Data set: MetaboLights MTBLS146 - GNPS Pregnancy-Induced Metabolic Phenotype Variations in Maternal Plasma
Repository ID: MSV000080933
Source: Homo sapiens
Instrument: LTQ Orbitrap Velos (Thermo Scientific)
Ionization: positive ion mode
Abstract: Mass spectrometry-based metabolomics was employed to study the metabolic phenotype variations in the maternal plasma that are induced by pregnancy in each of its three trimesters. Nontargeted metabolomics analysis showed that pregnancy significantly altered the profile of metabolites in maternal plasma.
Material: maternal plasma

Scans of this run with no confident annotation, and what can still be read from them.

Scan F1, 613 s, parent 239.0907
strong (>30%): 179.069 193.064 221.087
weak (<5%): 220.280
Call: Tentative composition C12H15O5+. This scan alone may not settle the call. Much of the strong signal is not assigned to this ion.

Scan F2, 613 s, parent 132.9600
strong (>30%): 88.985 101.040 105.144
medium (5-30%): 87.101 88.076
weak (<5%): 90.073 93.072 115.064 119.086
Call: Likely inorganic or metal-containing ion. This scan alone may not settle the call.

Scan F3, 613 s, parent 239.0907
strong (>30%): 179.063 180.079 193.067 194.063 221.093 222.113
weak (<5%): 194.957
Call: Tentative composition C12H15O5+. This scan alone may not settle the call. Much of the strong signal is not assigned to this ion.

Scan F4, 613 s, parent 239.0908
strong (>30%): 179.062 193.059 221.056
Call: Ion formula C12H15O5+; adduct and structure open. This scan alone may not settle the call. Much of the strong signal is not assigned to this ion.

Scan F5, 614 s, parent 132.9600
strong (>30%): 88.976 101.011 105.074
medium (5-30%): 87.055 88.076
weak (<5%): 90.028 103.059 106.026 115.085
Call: Likely inorganic or metal-containing ion. This scan alone may not settle the call.

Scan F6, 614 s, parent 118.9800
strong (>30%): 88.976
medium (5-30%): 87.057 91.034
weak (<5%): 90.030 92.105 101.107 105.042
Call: Likely inorganic or metal-containing ion. This scan alone may not settle the call.

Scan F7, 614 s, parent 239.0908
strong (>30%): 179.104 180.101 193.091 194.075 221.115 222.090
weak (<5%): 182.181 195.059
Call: Tentative composition C12H15O5+. This scan alone may not settle the call. Much of the strong signal is not assigned to this ion.

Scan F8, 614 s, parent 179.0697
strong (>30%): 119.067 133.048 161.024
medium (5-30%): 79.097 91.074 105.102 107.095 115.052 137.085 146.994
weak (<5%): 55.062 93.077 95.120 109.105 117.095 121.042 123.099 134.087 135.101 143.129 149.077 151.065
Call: Tentative composition C10H11O3+. This scan alone may not settle the call. Much of the strong signal is not assigned to this ion.

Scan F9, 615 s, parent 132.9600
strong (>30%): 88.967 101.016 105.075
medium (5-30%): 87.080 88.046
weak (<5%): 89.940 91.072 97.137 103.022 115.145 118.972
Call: Likely inorganic or metal-containing ion. This scan alone may not settle the call.

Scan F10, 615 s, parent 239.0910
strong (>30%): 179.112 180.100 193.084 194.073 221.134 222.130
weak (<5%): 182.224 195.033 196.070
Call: Tentative composition C12H15O5+. This scan alone may not settle the call. Much of the strong signal is not assigned to this ion.

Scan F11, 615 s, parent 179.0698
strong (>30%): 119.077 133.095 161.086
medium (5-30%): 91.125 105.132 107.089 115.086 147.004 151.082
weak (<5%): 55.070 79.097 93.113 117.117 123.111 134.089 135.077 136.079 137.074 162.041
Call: Tentative composition C10H11O3+. This scan alone may not settle the call. Much of the strong signal is not assigned to this ion.

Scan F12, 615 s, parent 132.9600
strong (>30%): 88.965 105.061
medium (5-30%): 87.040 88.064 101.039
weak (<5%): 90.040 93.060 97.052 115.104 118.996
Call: Likely inorganic or metal-containing ion. This scan alone may not settle the call.

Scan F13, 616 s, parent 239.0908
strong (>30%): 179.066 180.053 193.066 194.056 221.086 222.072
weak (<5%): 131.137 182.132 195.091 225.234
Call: Tentative composition C12H15O5+. This scan alone may not settle the call. Much of the strong signal is not assigned to this ion.

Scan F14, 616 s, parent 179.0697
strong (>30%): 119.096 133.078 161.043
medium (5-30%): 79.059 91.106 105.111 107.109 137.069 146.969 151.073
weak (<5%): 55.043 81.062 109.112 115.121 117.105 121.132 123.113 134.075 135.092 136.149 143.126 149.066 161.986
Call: Tentative composition C10H11O3+. This scan alone may not settle the call. Much of the strong signal is not assigned to this ion.

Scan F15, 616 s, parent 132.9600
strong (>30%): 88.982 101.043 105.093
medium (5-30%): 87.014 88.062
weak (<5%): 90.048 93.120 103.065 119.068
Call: Likely inorganic or metal-containing ion. This scan alone may not settle the call.

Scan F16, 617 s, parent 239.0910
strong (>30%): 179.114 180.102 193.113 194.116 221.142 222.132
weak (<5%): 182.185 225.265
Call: Tentative composition C12H15O5+. This scan alone may not settle the call. Much of the strong signal is not assigned to this ion.
